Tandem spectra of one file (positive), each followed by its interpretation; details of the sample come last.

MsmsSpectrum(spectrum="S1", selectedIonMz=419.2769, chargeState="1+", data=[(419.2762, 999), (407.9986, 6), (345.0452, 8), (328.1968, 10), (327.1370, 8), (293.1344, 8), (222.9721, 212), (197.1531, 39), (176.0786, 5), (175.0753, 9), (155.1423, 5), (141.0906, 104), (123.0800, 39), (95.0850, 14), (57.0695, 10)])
The ion is C23H40NaO5+. This ion alone may not settle the call. It comes off at 597 s.

MsmsSpectrum(spectrum="S2", selectedIonMz=209.1534, chargeState="1+", data=[(209.1528, 999, "C13H21O2+ precursor"), (191.1060, 10), (181.1218, 9, "C11H17O2+ (loss of C2H4)"), (167.1427, 8, "C11H19O+ (loss of C2H2O)"), (153.1270, 8, "C10H17O+ (loss of C3H4O)"), (153.0542, 12), (125.0957, 11, "C8H13O+ (loss of C5H8O)")])
Tentative composition C13H21O2+. Estimated probability 0.65. It comes off at 571 s.

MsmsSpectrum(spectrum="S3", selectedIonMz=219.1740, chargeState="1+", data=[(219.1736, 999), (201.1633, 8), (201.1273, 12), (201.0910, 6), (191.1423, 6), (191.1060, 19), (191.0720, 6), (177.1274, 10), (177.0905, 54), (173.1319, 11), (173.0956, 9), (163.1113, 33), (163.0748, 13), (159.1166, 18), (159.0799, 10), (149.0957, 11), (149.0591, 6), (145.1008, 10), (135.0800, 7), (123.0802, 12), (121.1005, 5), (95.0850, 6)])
The ion is C15H23O+. It comes off at 549 s.

MsmsSpectrum(spectrum="S4", selectedIonMz=339.2163, chargeState="1+", data=[(339.2191, 408, "C19H31O5+ precursor"), (307.1894, 386, "C18H27O4+ (loss of CH4O)"), (283.1529, 177, "C15H23O5+ (loss of C4H8)"), (282.1452, 195, "C15H22O5+•"), (279.1397, 25), (275.1631, 84, "C17H23O3+ (loss of C2H8O2)"), (251.1267, 999, "C14H19O4+ (loss of C5H12O)"), (251.0929, 62), (249.1462, 33), (247.1685, 24), (237.1111, 365, "C13H17O4+"), (227.0903, 64, "C11H15O5+"), (223.1315, 34), (219.1007, 209), (209.1163, 150, "C12H17O3+"), (195.0645, 71, "C10H11O4+"), (191.1059, 77, "C12H15O2+"), (173.0956, 45, "C12H13O+"), (167.0698, 38)])
Ion C19H31O5+, likely [M+H]+ of C19H30O5; structure open. A better scan would help confirm this. Estimated probability 0.90. It comes off at 565 s.

MsmsSpectrum(spectrum="S5", selectedIonMz=433.2559, chargeState="1+", data=[(433.2550, 999, "C23H38NaO6+ precursor"), (389.2655, 15, "C22H38NaO4+ (loss of CO2)"), (377.1912, 11, "C19H30NaO6+ (loss of C4H8)"), (376.1848, 14, "C19H29NaO6+•"), (332.1907, 26), (331.1873, 108, "C18H28NaO4+"), (291.1197, 16, "C14H20NaO5+")])
Ion C23H38NaO6+, likely [M+Na]+ of C23H38O6; structure open. Estimated probability 0.84. It comes off at 593 s.

MsmsSpectrum(spectrum="S6", selectedIonMz=363.2143, chargeState="1+", data=[(363.2142, 999, "C19H32NaO5+ precursor"), (345.1828, 17), (331.1916, 20), (313.1914, 20), (307.1538, 17), (295.2266, 28, "C18H31O3+ (loss of CHNaO2)"), (289.1591, 38), (277.2154, 129, "C18H29O2+ (loss of CH3NaO3)"), (259.2049, 26, "C18H27O+"), (203.1281, 18), (165.1271, 28, "C11H17O+"), (151.1113, 20, "C10H15O+"), (147.1163, 28, "C11H15+"), (139.1114, 22, "C9H15O+"), (135.1161, 20, "C10H15+"), (133.1002, 30, "C10H13+"), (125.0956, 23, "C8H13O+"), (121.1007, 25, "C9H13+"), (113.0959, 21, "C7H13O+"), (109.1003, 33, "C8H13+"), (107.0853, 21, "C8H11+"), (95.0849, 23, "C7H11+")])
Tentative composition C19H32NaO5+. This ion alone may not settle the call. Estimated probability 0.89. It comes off at 587 s.

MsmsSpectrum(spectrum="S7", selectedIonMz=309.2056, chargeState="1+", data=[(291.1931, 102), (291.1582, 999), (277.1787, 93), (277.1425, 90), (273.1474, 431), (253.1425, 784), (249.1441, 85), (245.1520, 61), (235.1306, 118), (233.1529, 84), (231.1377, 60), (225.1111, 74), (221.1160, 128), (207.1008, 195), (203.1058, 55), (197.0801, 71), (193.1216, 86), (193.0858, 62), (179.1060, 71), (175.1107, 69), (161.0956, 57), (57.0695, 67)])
The ion is C18H29O4+. A better scan would help confirm this. It comes off at 540 s.

MsmsSpectrum(spectrum="S8", selectedIonMz=562.3732, chargeState="1+", data=[(562.3708, 763, "C32H52NO7+ precursor"), (178.1064, 87, "C7H16NO4+"), (132.1013, 319, "C6H14NO2+"), (104.1064, 999, "C5H14NO+"), (86.0958, 36)])
Tentatively LDGCC 22:6, CCC=CCC=CCC=CCC=CCC=CCC=CCCC(=O)OCC(O)COC(OCC[N+](C)(C)C)C(=O)[O-] or a related isomer (C32H51NO7, [M+H]+). Estimated probability 0.66. It comes off at 532 s.
Possible structures for C32H51NO7 [M+H]+ (probability): LDGCC 22:6, CCC=CCC=CCC=CCC=CCC=CCC=CCCC(=O)OCC(O)COC(OCC[N+](C)(C)C)C(=O)[O-], p=0.66 | CCC=CCC=CCC=CCC=CCC=CCC=CCCC(=O)OC(CO)COC(OCC[N+](C)(C)C)C(=O)[O-] (in silico), p=0.03 | none of these, p=0.31

MsmsSpectrum(spectrum="S9", selectedIonMz=307.1513, chargeState="1+", data=[(307.1486, 999, "C15H24NaO5+ precursor"), (289.1783, 157), (289.1405, 67, "C15H22NaO4+ (loss of H2O)"), (279.1375, 103), (275.1623, 411), (275.1256, 94), (265.1238, 70), (261.1846, 78), (261.1465, 95), (257.1532, 71), (251.1259, 166, "C14H19O4+ (loss of CH5NaO)"), (247.1671, 213), (247.1298, 154, "C13H20NaO3+ (loss of C2H4O2)"), (237.1104, 110, "C13H17O4+ (loss of C2H7NaO)"), (233.1511, 116, "C13H22NaO2+ (loss of C2H2O3)"), (233.1145, 131, "C12H18NaO3+ (loss of C3H6O2)"), (229.1580, 100), (219.1008, 212, "C13H15O3+ (loss of C2H9NaO2)"), (215.1429, 73, "C15H19O+ (loss of H5NaO4)"), (215.1064, 72, "C14H15O2+ (loss of CH9NaO3)"), (191.1059, 122, "C12H15O2+"), (83.0486, 147, "C5H7O+")])
Tentative composition C15H24NaO5+. The call may need more than this one scan. Estimated probability 0.56. It comes off at 539 s.

MsmsSpectrum(spectrum="S10", selectedIonMz=291.1951, chargeState="1+", data=[(291.1943, 999, "C18H27O3+ precursor"), (273.1842, 27), (263.1631, 62, "C16H23O3+ (loss of C2H4)"), (259.1684, 26), (250.1874, 45), (249.1840, 722, "C16H25O2+ (loss of C2H2O)"), (235.1320, 240, "C14H19O3+ (loss of C4H8)"), (231.1733, 18), (231.1373, 15), (217.1575, 19), (217.1215, 46, "C14H17O2+ (loss of C4H10O)"), (207.1372, 67, "C13H19O2+ (loss of C5H8O)"), (203.1061, 54, "C13H15O2+ (loss of C5H12O)"), (199.1475, 40, "C15H19+ (loss of C3H8O3)"), (193.1216, 56, "C12H17O2+ (loss of C6H10O)"), (175.1111, 59, "C12H15O+"), (161.0955, 91, "C11H13O+"), (147.1162, 19), (133.1006, 30, "C10H13+"), (119.0849, 16)])
The ion is C18H27O3+. A better scan would help confirm this. Estimated probability 0.96. It comes off at 548 s.

MsmsSpectrum(spectrum="S11", selectedIonMz=291.1954, chargeState="1+", data=[(291.1986, 221), (273.1469, 98), (263.1615, 32), (259.2037, 44), (259.1686, 499, "C17H23O2+ (loss of CH4O)"), (249.1842, 116, "C16H25O2+ (loss of C2H2O)"), (245.1520, 35), (235.1322, 555, "C14H19O3+ (loss of C4H8)"), (235.0960, 32), (231.1375, 33), (219.1373, 72, "C14H19O2+ (loss of C4H8O)"), (217.1945, 34), (207.1011, 72, "C12H15O3+ (loss of C6H12)"), (203.1062, 999, "C13H15O2+ (loss of C5H12O)"), (179.0698, 651, "C10H11O3+"), (161.0961, 28), (149.1323, 24), (149.0957, 28), (147.0436, 318, "C9H7O2+"), (135.1164, 26), (121.1006, 30), (57.0696, 44, "C4H9+")])
Tentatively COC(=O)C=Cc1cc(C(C)(C)C)c(O)c(C(C)(C)C)c1 (C18H26O3, [M+H]+). Likely class: Cinnamic acids and derivatives. Estimated probability 0.56. It comes off at 598 s.
Possible structures for C18H26O3 [M+H]+ (probability): COC(=O)C=Cc1cc(C(C)(C)C)c(O)c(C(C)(C)C)c1, p=0.56 | COC(=O)C=Cc1cc(C(C)(C)C)cc(C(C)(C)C)c1O, p=0.09 | none of these, p=0.35

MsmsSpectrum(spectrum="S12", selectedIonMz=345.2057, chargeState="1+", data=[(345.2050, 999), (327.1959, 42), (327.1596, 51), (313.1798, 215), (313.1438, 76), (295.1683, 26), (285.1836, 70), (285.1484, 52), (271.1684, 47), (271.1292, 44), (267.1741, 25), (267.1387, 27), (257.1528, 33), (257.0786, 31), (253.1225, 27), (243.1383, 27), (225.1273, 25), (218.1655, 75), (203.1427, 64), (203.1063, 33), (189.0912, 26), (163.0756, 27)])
The ion is C21H29O4+. It comes off at 570 s.

MsmsSpectrum(spectrum="S13", selectedIonMz=561.3972, chargeState="1+", data=[(561.3953, 999, "C28H58NaO9+ precursor"), (525.2786, 9), (505.2099, 8), (259.1697, 6), (231.1372, 6, "C15H19O2+"), (209.1164, 6, "C12H17O3+"), (165.0910, 8, "C10H13O2+"), (163.1105, 7, "C11H15O+"), (149.1331, 6), (135.1164, 7, "C10H15+"), (133.1008, 9, "C10H13+"), (121.1008, 8, "C9H13+"), (107.0851, 6, "C8H11+"), (95.0853, 10, "C7H11+"), (81.0695, 7, "C6H9+")])
Tentatively Octaethylene glycol monododecyl ether, CCCCCCCCCCCCOCCOCCOCCOCCOCCOCCOCCOCCO or a related isomer (C28H58O9, [M+Na]+). Likely class: Organooxygen compounds. This ion alone may not settle the call. Estimated probability 0.53. It comes off at 607 s.

MsmsSpectrum(spectrum="S14", selectedIonMz=473.3448, chargeState="1+", data=[(473.3427, 999, "C24H50NaO7+ precursor"), (458.0529, 10), (455.2720, 5), (261.1480, 7), (123.1163, 13, "C9H15+"), (109.1008, 10, "C8H13+"), (95.0848, 6, "C7H11+"), (83.0849, 5, "C6H11+")])
Tentatively Hexaethylene glycol monododecyl ether, CCCCCCCCCCCCOCCOCCOCCOCCOCCOCCO or a related isomer (C24H50O7, [M+Na]+). Likely class: Organooxygen compounds. This ion alone may not settle the call. Estimated probability 0.52. It comes off at 604 s.

MsmsSpectrum(spectrum="S15", selectedIonMz=421.2321, chargeState="1+", data=[(421.2329, 999, "C18H39NaO7P+ precursor"), (407.9956, 50), (403.2590, 32), (389.1874, 32), (385.1960, 48), (349.2336, 34), (347.1644, 25), (341.2646, 314, "C18H38NaO4+ (loss of HPO3)"), (321.1424, 245, "C12H27NaO6P+"), (227.1995, 28, "C14H27O2+"), (221.0543, 47, "C6H15NaO5P+"), (203.0445, 29, "C6H13NaO4P+"), (189.1270, 27, "C13H17O+"), (179.1428, 27, "C12H19O+"), (175.0745, 26, "C11H11O2+"), (146.9812, 115, "C2H5NaO4P+"), (137.1323, 29, "C10H17+"), (135.0802, 31, "C9H11O+"), (133.1009, 32, "C10H13+"), (109.1011, 37, "C8H13+"), (109.0644, 25, "C7H9O+"), (95.0853, 25, "C7H11+")])
Tentatively Tri(butoxyethyl)phosphate, CCCCOCCOP(=O)(OCCOCCCC)OCCOCCCC (C18H39O7P, [M+Na]+). Likely class: Organic phosphoric acids and derivatives. Estimated probability 0.62. It comes off at 577 s.
Possible structures for C18H39O7P [M+Na]+ (probability): Tri(butoxyethyl)phosphate, CCCCOCCOP(=O)(OCCOCCCC)OCCOCCCC, p=0.62 | none of these, p=0.38

MsmsSpectrum(spectrum="S16", selectedIonMz=249.1846, chargeState="1+", data=[(249.1841, 999, "C16H25O2+ precursor"), (194.1251, 25), (193.1217, 334, "C12H17O2+ (*c1cc(C(C)=O)cc(C(C)(C)C)c1O)"), (137.0592, 12)])
Likely 3',5'-Bis(tert-butyl)-4'-hydroxyacetophenone, CC(=O)c1cc(C(C)(C)C)c(O)c(C(C)(C)C)c1 (C16H24O2, [M+H]+). Estimated probability 0.86. It comes off at 563 s.
Possible structures for C16H24O2 [M+H]+ (probability): 3',5'-Bis(tert-butyl)-4'-hydroxyacetophenone, CC(=O)c1cc(C(C)(C)C)c(O)c(C(C)(C)C)c1, p=0.86 | 1-(3,5-dibutyl-4-hydroxyphenyl)ethanone, CCCCc1cc(C(C)=O)cc(CCCC)c1O, p=0.04 | none of these, p=0.10

MsmsSpectrum(spectrum="S17", selectedIonMz=490.3735, chargeState="1+", data=[(490.3722, 999, "C26H52NO7+ precursor"), (132.1014, 158, "C6H14NO2+"), (105.1096, 31), (104.1065, 539, "C5H14NO+"), (86.0960, 13)])
Likely LDGCC 16:0, CCCCCCCCCCCCCCCC(=O)OCC(O)COC(OCC[N+](C)(C)C)C(=O)[O-] or a close isomer (C26H51NO7, [M+H]+). Estimated probability 0.84. It comes off at 551 s.
Possible structures for C26H51NO7 [M+H]+ (probability): LDGCC 16:0, CCCCCCCCCCCCCCCC(=O)OCC(O)COC(OCC[N+](C)(C)C)C(=O)[O-], p=0.84 | none of these, p=0.16

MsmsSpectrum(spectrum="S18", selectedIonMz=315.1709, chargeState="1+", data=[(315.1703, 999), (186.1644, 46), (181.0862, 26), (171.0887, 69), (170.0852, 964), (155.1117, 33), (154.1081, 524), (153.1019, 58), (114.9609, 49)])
Small ions: 154.1081 C6H12N5+, 153.1019 C8H13N2O+. It comes off at 557 s.

MsmsSpectrum(spectrum="S19", selectedIonMz=389.2318, chargeState="1+", data=[(389.2310, 270, "C23H33O5+ precursor"), (333.1662, 266), (332.1606, 999, "C19H24O5+•"), (331.1530, 62, "C19H23O5+ (loss of C4H10)"), (315.1581, 83, "C19H23O4+ (loss of C4H10O)")])
Tentative composition C23H33O5+. Estimated probability 0.51. It comes off at 542 s.

MsmsSpectrum(spectrum="S20", selectedIonMz=325.2003, chargeState="1+", data=[(293.1743, 52, "C17H25O4+ (loss of CH4O)"), (269.1373, 155, "C14H21O5+ (loss of C4H8)"), (265.1791, 22), (251.1259, 35), (238.1145, 32), (237.1113, 999, "C13H17O4+ (loss of C5H12O)"), (209.1165, 478, "C12H17O3+"), (181.0488, 49, "C9H9O4+")])
Ion C18H29O5+, likely [M+H]+ of C18H28O5; structure open. Estimated probability 0.83. It comes off at 559 s.

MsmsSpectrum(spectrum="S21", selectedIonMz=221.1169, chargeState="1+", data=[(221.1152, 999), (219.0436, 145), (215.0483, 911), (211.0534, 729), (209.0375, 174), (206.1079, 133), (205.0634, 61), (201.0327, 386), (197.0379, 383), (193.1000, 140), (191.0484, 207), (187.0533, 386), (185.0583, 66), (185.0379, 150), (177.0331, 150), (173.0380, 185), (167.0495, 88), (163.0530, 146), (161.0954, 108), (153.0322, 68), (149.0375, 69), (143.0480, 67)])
The ion is C13H17O3+. A better scan would help confirm this. It comes off at 542 s.

MsmsSpectrum(spectrum="S22", selectedIonMz=399.2503, chargeState="1+", data=[(399.2555, 310), (381.2056, 50), (367.1901, 94), (339.1959, 48), (339.1595, 103), (299.1615, 181, "C12H28O6P+ (*OP(=O)(OCCOCCCC)OCCOCCCC)"), (277.2167, 55), (243.0988, 59, "C8H20O6P+"), (231.0623, 265, "C6H16O7P+"), (199.0727, 999, "C6H16O5P+"), (187.0356, 57, "C4H12O6P+"), (169.0255, 117, "C4H10O5P+"), (143.0101, 243, "C2H8O5P+"), (133.0857, 219, "C6H13O3+"), (124.9994, 234, "C2H6O4P+"), (101.0957, 290, "C6H13O+ (*CCOCCCC)"), (98.9838, 104, "H4O4P+"), (89.0593, 236, "C4H9O2+"), (85.1008, 95, "C6H13+"), (83.0851, 168, "C6H11+"), (71.0852, 74, "C5H11+"), (57.0703, 161, "C4H9+ (*CCCC)")])
Likely Tri(butoxyethyl)phosphate, CCCCOCCOP(=O)(OCCOCCCC)OCCOCCCC (C18H39O7P, [M+H]+). Likely class: Organic phosphoric acids and derivatives. A better scan would help confirm this. Estimated probability 0.88. It comes off at 576 s.
Possible structures for C18H39O7P [M+H]+ (probability): Tri(butoxyethyl)phosphate, CCCCOCCOP(=O)(OCCOCCCC)OCCOCCCC, p=0.88 | none of these, p=0.12

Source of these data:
Source given for the study: environmental samples
Instrument: LTQ Orbitrap Elite
Sample: extract: PPL solid-phase extraction; material: seawater or river water; setting: pier ocean water; latitude and longitude as deposited: 32.87 N, 117.26 W; method: LC-MS/MS positive mode, LTQ Orbitrap Elite
Project: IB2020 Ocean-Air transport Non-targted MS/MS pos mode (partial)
